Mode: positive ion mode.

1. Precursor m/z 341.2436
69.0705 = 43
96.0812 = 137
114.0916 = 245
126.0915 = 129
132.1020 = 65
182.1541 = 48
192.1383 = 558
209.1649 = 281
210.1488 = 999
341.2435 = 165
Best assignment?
Ion C18H33N2O4+, likely [M+H]+ of C18H32N2O4; structure open. (p = 0.75). Elutes at 304 s.
Assigned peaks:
- m/z 341.2435 C18H33N2O4+ (precursor)
- m/z 210.1488 C12H20NO2+ loss of C6H13NO2
- m/z 209.1649 C12H21N2O+ loss of C6H12O3
- m/z 192.1383 C12H18NO+ loss of C6H15NO3
- m/z 182.1541 C11H20NO+ loss of C7H13NO3
- m/z 132.1020 C6H14NO2+
- m/z 126.0915 C7H12NO+
- m/z 114.0916 C6H12NO+
- m/z 96.0812 C6H10N+
- m/z 69.0705 C5H9+

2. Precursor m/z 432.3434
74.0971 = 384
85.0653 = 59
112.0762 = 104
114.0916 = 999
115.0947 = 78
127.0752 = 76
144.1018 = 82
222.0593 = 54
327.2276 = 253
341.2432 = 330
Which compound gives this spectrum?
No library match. Formula: undetermined. Fragments with one fitting formula: 114.0916 C6H12NO+, 112.0762 C6H10NO+, 85.0653 C5H9O+, 74.0971 C4H12N+. Elutes at 294 s.

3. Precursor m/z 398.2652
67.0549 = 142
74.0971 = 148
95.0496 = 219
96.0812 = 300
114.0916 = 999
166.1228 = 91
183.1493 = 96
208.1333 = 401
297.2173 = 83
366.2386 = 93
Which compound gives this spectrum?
Ion C20H36N3O5+, likely [M+H]+ of C20H35N3O5; structure open. (p = 0.85). Elutes at 285 s.
Assigned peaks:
- m/z 297.2173 C16H29N2O3+ loss of C4H7NO2
- m/z 208.1333 C12H18NO2+ loss of C8H18N2O3
- m/z 183.1493 C10H19N2O+
- m/z 166.1228 C10H16NO+
- m/z 114.0916 C6H12NO+
- m/z 96.0812 C6H10N+
- m/z 95.0496 C6H7O+
- m/z 74.0971 C4H12N+
- m/z 67.0549 C5H7+

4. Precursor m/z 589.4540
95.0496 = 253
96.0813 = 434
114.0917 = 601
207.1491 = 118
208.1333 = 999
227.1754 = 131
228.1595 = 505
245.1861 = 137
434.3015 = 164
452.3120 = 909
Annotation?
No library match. Formula: undetermined. Fragments with one fitting formula: 114.0917 C6H12NO+, 96.0813 C6H10N+, 95.0496 C6H7O+. Elutes at 304 s.

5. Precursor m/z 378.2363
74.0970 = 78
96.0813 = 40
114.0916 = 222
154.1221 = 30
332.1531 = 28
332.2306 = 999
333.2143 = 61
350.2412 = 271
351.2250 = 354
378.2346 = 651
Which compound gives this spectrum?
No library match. Formula: undetermined. Precursor loses CO to 350.2412. Fragments with one fitting formula: 114.0916 C6H12NO+, 74.0970 C4H12N+. Elutes at 301 s.

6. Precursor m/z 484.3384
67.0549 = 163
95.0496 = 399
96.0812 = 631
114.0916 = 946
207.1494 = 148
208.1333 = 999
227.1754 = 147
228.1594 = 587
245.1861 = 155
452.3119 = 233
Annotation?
Ion C25H46N3O6+, likely [M+H]+ of C25H45N3O6; structure open. (p = 0.85). Elutes at 304 s.
Assigned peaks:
- m/z 245.1861 C12H25N2O3+
- m/z 228.1594 C12H22NO3+
- m/z 227.1754 C12H23N2O2+
- m/z 208.1333 C12H18NO2+
- m/z 207.1494 C12H19N2O+
- m/z 114.0916 C6H12NO+
- m/z 96.0812 C6H10N+
- m/z 95.0496 C6H7O+
- m/z 67.0549 C5H7+

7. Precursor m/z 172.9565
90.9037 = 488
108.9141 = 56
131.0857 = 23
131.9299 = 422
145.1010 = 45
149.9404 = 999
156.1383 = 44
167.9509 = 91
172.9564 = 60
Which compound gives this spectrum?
Reads as inorganic or metal-containing ion. (p = 0.80). Elutes at 306 s.

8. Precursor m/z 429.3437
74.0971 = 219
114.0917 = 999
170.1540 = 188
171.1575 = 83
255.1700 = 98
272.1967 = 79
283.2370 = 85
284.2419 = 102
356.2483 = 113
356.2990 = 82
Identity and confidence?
Best ion formula, uncertain: C22H45N4O4+. Another ion of the same compound would help confirm this. (p = 0.81). Elutes at 302 s.
Assigned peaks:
- m/z 170.1540 C10H20NO+
- m/z 114.0917 C6H12NO+
- m/z 74.0971 C4H12N+

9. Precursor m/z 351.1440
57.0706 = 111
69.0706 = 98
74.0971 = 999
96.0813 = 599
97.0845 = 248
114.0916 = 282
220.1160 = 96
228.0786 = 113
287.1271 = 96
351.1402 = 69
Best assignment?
The ion is C18H23O7+. A better scan would help confirm this. Some main peaks are unassigned, so the spectrum may be mixed. Elutes at 289 s.

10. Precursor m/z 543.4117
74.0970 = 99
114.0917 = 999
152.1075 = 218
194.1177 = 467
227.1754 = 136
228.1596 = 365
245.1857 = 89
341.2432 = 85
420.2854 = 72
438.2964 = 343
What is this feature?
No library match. Formula candidates: C28H55N4O6+ (score 0.10, explains 59%). Fragments with one fitting formula: 152.1075 C9H14NO+, 114.0917 C6H12NO+, 74.0970 C4H12N+. Elutes at 296 s.

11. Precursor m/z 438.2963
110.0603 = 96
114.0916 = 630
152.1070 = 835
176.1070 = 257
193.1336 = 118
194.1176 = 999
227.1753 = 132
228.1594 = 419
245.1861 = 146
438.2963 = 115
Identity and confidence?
Ion C23H40N3O5+, likely [M+H]+ of C23H39N3O5; structure open. (p = 0.86). Elutes at 295 s.
Assigned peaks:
- m/z 438.2963 C23H40N3O5+ (precursor)
- m/z 245.1861 C12H25N2O3+ loss of C11H15NO2
- m/z 228.1594 C12H22NO3+
- m/z 227.1753 C12H23N2O2+
- m/z 194.1176 C11H16NO2+
- m/z 193.1336 C11H17N2O+
- m/z 176.1070 C11H14NO+
- m/z 152.1070 C9H14NO+
- m/z 114.0916 C6H12NO+
- m/z 110.0603 C6H8NO+

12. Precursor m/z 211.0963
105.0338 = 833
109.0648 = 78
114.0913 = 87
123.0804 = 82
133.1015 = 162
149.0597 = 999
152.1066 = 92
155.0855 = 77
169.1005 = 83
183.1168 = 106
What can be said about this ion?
Tentatively 2-(2-Hydroxyethoxy)ethyl benzoate, O=C(OCCOCCO)c1ccccc1 (C11H14O4, [M+H]+). Class: Benzene and substituted derivatives. (p = 0.52). Elutes at 298 s.
Assigned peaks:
- m/z 149.0597 C9H9O2+ loss of C2H6O2
- m/z 133.1015 C10H13+ loss of CH2O4
- m/z 123.0804 C8H11O+ loss of C3H4O3
- m/z 109.0648 C7H9O+ loss of C4H6O3
- m/z 105.0338 C7H5O+ loss of C4H10O3
Ranked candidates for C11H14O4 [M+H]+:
- 2-(2-Hydroxyethoxy)ethyl benzoate, O=C(OCCOCCO)c1ccccc1 (0.52)
- none of these (0.48)

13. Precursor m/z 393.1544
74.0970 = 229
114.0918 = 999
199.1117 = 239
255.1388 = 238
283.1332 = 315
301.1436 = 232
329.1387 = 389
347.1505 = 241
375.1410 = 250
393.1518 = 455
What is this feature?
Ion C20H25O8+, likely [M+H]+ of C20H24O8; structure open. (p = 0.88). Elutes at 286 s.
Assigned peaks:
- m/z 393.1518 C20H25O8+ (precursor)
- m/z 347.1505 C19H23O6+ loss of CH2O2
- m/z 329.1387 C19H21O5+ loss of CH2O2 + H2O
- m/z 301.1436 C18H21O4+ loss of C2H4O4
- m/z 283.1332 C18H19O3+ loss of C2H6O5
- m/z 255.1388 C17H19O2+ loss of C3H6O6
- m/z 199.1117 C14H15O+ loss of C6H10O7

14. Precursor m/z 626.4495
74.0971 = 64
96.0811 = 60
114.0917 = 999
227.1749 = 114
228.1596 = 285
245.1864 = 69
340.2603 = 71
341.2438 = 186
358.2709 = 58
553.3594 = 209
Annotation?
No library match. Formula: undetermined. Fragments with one fitting formula: 114.0917 C6H12NO+, 96.0811 C6H10N+, 74.0971 C4H12N+. Elutes at 290 s.

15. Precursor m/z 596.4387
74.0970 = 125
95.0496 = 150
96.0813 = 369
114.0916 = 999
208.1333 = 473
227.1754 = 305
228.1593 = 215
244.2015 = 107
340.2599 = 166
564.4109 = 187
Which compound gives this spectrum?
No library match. Formula: undetermined. Fragments with one fitting formula: 114.0916 C6H12NO+, 96.0813 C6H10N+, 95.0496 C6H7O+, 74.0970 C4H12N+. Elutes at 288 s.

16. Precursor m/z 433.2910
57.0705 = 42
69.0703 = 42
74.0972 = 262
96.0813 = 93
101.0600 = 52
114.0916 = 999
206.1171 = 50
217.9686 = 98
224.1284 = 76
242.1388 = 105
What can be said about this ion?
Best ion formula, uncertain: C21H41N2O7+. (p = 0.53). Elutes at 292 s.
Assigned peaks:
- m/z 242.1388 C12H20NO4+ loss of C9H21NO3
- m/z 224.1284 C12H18NO3+
- m/z 114.0916 C6H12NO+
- m/z 101.0600 C5H9O2+
- m/z 96.0813 C6H10N+
- m/z 74.0972 C4H12N+
- m/z 69.0703 C5H9+
- m/z 57.0705 C4H9+

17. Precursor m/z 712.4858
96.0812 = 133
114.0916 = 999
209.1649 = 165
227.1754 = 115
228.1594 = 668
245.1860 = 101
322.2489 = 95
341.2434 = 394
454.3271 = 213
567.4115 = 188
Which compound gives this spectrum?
[M+H]+ of C36H65N5O9, probably O=C(O)CCCCCNC(=O)CCCCCNC(=O)CCCCCNC(=O)CCCCCNC(=O)CCCCCNC(=O)CCCCC(=O)O. (p = 0.71). Elutes at 295 s.
Assigned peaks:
- m/z 341.2434 C16H31N5O3+•
- m/z 245.1860 C12H25N2O3+
- m/z 228.1594 C12H22NO3+
- m/z 227.1754 C12H23N2O2+
- m/z 209.1649 C12H21N2O+
- m/z 114.0916 C6H12NO+
- m/z 96.0812 C6H10N+
Ranked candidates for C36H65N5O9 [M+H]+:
- O=C(O)CCCCCNC(=O)CCCCCNC(=O)CCCCCNC(=O)CCCCCNC(=O)CCCCCNC(=O)CCCCC(=O)O (0.71)
- none of these (0.29)

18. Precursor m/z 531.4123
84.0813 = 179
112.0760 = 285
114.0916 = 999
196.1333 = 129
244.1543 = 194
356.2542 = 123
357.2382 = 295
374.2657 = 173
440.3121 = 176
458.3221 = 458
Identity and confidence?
Ion C27H55N4O6+, likely [M+NH4]+ of C27H51N3O6; structure open. Class: Fatty Acyls. A better scan would help confirm this. (p = 0.80). Elutes at 292 s.
Assigned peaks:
- m/z 374.2657 C18H36N3O5+ loss of C9H19NO
- m/z 244.1543 C12H22NO4+
- m/z 196.1333 C11H18NO2+
- m/z 114.0916 C6H12NO+
- m/z 112.0760 C6H10NO+
- m/z 84.0813 C5H10N+

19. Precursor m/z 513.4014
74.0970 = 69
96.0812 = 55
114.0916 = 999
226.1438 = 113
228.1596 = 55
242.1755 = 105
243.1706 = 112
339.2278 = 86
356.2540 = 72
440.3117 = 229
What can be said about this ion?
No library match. Formula candidates: C27H53N4O5+ (score 0.10, explains 71%). Fragments with one fitting formula: 114.0916 C6H12NO+, 96.0812 C6H10N+, 74.0970 C4H12N+. Elutes at 301 s.

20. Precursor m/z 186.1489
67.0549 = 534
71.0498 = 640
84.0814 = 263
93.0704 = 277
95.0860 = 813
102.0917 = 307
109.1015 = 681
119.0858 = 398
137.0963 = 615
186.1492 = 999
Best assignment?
Ion C10H20NO2+, likely [M+H]+ of C10H19NO2; structure open. (p = 0.87). Elutes at 302 s.
Assigned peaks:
- m/z 186.1492 C10H20NO2+ (precursor)
- m/z 137.0963 C9H13O+ loss of CH7NO
- m/z 119.0858 C9H11+ loss of CH9NO2
- m/z 109.1015 C8H13+ loss of C2H7NO2
- m/z 102.0917 C5H12NO+ loss of C5H8O
- m/z 95.0860 C7H11+ loss of C3H9NO2
- m/z 93.0704 C7H9+ loss of C3H11NO2
- m/z 84.0814 C5H10N+ loss of C5H10O2
- m/z 71.0498 C4H7O+ loss of C6H13NO
- m/z 67.0549 C5H7+ loss of C5H13NO2

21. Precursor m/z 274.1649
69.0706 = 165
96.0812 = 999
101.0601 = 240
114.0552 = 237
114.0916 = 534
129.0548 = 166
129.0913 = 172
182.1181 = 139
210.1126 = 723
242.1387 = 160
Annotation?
Tentatively 6-[(6-methoxy-6-oxohexyl)amino]-6-oxohexanoic acid, COC(=O)CCCCCNC(=O)CCCCC(=O)O or a related isomer (C13H23NO5, [M+H]+). Class: Fatty Acyls. (p = 0.52). Elutes at 293 s.
Assigned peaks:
- m/z 242.1387 C12H20NO4+ loss of CH4O
- m/z 210.1126 C11H16NO3+ loss of C2H8O2
- m/z 182.1181 C10H16NO2+ loss of C3H8O3
- m/z 129.0913 C7H13O2+ loss of C6H11NO3
- m/z 129.0548 C6H9O3+ loss of C7H15NO2
- m/z 114.0916 C6H12NO+ loss of C7H12O4
- m/z 114.0552 C5H8NO2+ loss of C8H16O3
- m/z 101.0601 C5H9O2+ loss of C8H15NO3
- m/z 96.0812 C6H10N+ loss of C7H14O5
- m/z 69.0706 C5H9+
Ranked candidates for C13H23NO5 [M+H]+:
- COC(=O)CCCCCNC(=O)CCCC(=O)OC (in silico) (0.11)
- 6-[(6-methoxy-6-oxohexyl)amino]-6-oxohexanoic acid, COC(=O)CCCCCNC(=O)CCCCC(=O)O (0.04)
- none of these (0.85)

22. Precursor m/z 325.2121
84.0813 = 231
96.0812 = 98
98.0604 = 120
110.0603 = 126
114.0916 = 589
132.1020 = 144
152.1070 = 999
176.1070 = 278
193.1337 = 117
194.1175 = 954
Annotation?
Ion C17H29N2O4+, likely [M+H]+ of C17H28N2O4; structure open. (p = 0.83). Elutes at 296 s.
Assigned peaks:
- m/z 194.1175 C11H16NO2+ loss of C6H13NO2
- m/z 193.1337 C11H17N2O+ loss of C6H12O3
- m/z 176.1070 C11H14NO+ loss of C6H15NO3
- m/z 152.1070 C9H14NO+ loss of C8H15NO3
- m/z 132.1020 C6H14NO2+ loss of C11H15NO2
- m/z 114.0916 C6H12NO+
- m/z 110.0603 C6H8NO+
- m/z 98.0604 C5H8NO+
- m/z 96.0812 C6H10N+
- m/z 84.0813 C5H10N+
Ranked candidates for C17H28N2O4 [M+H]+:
- C#CCCC(=O)NCCCCCC(=O)NCCCCCC(=O)O (in silico) (0.10)
- none of these (0.90)

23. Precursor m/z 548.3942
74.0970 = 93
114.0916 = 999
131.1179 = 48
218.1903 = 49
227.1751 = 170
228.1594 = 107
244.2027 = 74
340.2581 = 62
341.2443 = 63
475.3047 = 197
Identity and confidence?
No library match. Formula: undetermined. Fragments with one fitting formula: 114.0916 C6H12NO+, 74.0970 C4H12N+. Elutes at 291 s.

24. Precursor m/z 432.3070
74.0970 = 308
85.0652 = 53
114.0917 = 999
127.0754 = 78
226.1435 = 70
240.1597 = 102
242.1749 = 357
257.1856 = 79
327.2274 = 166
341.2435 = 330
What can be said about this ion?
Best ion formula, uncertain: C21H42N3O6+. A better scan would help confirm this. (p = 0.74). Elutes at 286 s.
Assigned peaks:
- m/z 242.1749 C13H24NO3+ loss of C8H18N2O3
- m/z 240.1597 C13H22NO3+ loss of C8H20N2O3
- m/z 127.0754 C7H11O2+
- m/z 114.0917 C6H12NO+
- m/z 85.0652 C5H9O+
- m/z 74.0970 C4H12N+

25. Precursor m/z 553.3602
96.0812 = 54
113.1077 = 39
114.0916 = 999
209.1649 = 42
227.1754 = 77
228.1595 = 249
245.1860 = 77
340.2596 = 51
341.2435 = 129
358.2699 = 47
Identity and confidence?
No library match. Formula: undetermined. Fragments with one fitting formula: 114.0916 C6H12NO+, 96.0812 C6H10N+. Elutes at 289 s.

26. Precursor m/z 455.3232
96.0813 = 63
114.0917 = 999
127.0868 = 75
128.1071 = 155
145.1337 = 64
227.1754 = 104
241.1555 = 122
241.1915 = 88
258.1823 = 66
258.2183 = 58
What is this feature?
Best ion formula, uncertain: C23H43N4O5+. Another ion of the same compound would help confirm this. (p = 0.89). Elutes at 293 s.
Assigned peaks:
- m/z 258.2183 C13H28N3O2+ loss of C10H15NO3
- m/z 258.1823 C12H24N3O3+ loss of C11H19NO2
- m/z 241.1915 C13H25N2O2+
- m/z 241.1555 C12H21N2O3+
- m/z 227.1754 C12H23N2O2+
- m/z 145.1337 C7H17N2O+
- m/z 128.1071 C7H14NO+
- m/z 127.0868 C6H11N2O+
- m/z 114.0917 C6H12NO+
- m/z 96.0813 C6H10N+

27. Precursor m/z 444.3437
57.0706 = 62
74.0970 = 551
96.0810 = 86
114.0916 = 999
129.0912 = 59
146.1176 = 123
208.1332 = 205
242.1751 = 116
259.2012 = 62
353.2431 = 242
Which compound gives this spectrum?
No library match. Formula candidates: C23H46N3O5+ (score 0.17, explains 58%). Fragments with one fitting formula: 146.1176 C7H16NO2+, 129.0912 C7H13O2+, 114.0916 C6H12NO+, 96.0810 C6H10N+, 74.0970 C4H12N+. Elutes at 289 s.

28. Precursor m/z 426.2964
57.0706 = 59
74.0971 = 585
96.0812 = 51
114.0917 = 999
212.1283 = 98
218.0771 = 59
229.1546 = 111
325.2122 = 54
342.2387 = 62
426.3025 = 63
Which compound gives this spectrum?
Best ion formula, uncertain: C22H40N3O5+. (p = 0.56). Elutes at 289 s.
Assigned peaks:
- m/z 426.3025 C22H40N3O5+ (precursor)
- m/z 229.1546 C11H21N2O3+ loss of C11H19NO2
- m/z 218.0771 C7H12N3O5+
- m/z 212.1283 C11H18NO3+
- m/z 114.0917 C6H12NO+
- m/z 96.0812 C6H10N+
- m/z 74.0971 C4H12N+
- m/z 57.0706 C4H9+

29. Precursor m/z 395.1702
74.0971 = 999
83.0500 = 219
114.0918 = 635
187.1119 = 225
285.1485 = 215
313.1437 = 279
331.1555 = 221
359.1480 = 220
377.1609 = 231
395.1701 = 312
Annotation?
Ion C20H27O8+, likely [M+H]+ of C20H26O8; structure open. (p = 0.87). Elutes at 304 s.
Assigned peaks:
- m/z 395.1701 C20H27O8+ (precursor)
- m/z 377.1609 C20H25O7+ loss of H2O
- m/z 331.1555 C19H23O5+ loss of CH2O2 + H2O
- m/z 313.1437 C19H21O4+ loss of CH6O4
- m/z 285.1485 C18H21O3+ loss of C2H6O5
- m/z 187.1119 C13H15O+
- m/z 83.0500 C5H7O+

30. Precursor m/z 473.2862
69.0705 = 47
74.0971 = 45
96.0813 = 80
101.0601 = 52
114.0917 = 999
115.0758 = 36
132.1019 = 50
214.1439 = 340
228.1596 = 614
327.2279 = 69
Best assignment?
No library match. Formula: undetermined. Fragments with one fitting formula: 114.0917 C6H12NO+, 101.0601 C5H9O2+, 96.0813 C6H10N+. Elutes at 306 s.

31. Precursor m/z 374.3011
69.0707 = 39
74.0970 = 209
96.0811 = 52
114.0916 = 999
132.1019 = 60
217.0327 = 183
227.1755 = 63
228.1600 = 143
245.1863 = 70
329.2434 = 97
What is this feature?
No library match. Formula candidates: C19H40N3O4+ (score 0.10, explains 59%). Fragments with one fitting formula: 132.1019 C6H14NO2+, 114.0916 C6H12NO+, 96.0811 C6H10N+, 74.0970 C4H12N+. Elutes at 300 s.

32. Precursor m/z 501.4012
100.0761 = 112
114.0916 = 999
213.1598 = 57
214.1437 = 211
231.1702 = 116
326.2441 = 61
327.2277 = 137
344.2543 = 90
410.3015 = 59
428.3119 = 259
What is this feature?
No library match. Formula: undetermined. Fragments with one fitting formula: 114.0916 C6H12NO+, 100.0761 C5H10NO+. Elutes at 295 s.

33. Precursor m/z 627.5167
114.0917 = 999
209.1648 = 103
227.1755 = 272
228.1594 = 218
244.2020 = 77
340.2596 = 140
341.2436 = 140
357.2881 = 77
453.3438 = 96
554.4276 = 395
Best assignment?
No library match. Formula: undetermined. Fragments with one fitting formula: 114.0917 C6H12NO+. Elutes at 300 s.

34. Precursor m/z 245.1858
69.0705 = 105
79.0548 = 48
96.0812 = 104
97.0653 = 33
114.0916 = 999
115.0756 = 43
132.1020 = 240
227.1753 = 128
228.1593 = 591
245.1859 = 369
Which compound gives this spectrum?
Tentatively N-(6-aminohexanoyl)-6-aminohexanoic acid, NCCCCCC(=O)NCCCCCC(=O)O or a related isomer (C12H24N2O3, [M+H]+). Class: Fatty Acyls. (p = 0.53). Elutes at 298 s.
Assigned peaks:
- m/z 245.1859 C12H25N2O3+ (precursor)
- m/z 228.1593 C12H22NO3+ loss of NH3
- m/z 227.1753 C12H23N2O2+ loss of H2O
- m/z 132.1020 C6H14NO2+ loss of C6H11NO
- m/z 115.0756 C6H11O2+ loss of C6H14N2O
- m/z 114.0916 C6H12NO+ loss of C6H13NO2
- m/z 96.0812 C6H10N+ loss of C6H15NO3
- m/z 79.0548 C6H7+ loss of C6H18N2O3
- m/z 69.0705 C5H9+ loss of C7H16N2O3
Ranked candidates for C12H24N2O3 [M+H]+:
- N-(6-aminohexanoyl)-6-aminohexanoic acid, NCCCCCC(=O)NCCCCCC(=O)O (0.43)
- none of these (0.57)

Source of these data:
Source given for the study: environmental samples
MS platform: Q Exactive
Run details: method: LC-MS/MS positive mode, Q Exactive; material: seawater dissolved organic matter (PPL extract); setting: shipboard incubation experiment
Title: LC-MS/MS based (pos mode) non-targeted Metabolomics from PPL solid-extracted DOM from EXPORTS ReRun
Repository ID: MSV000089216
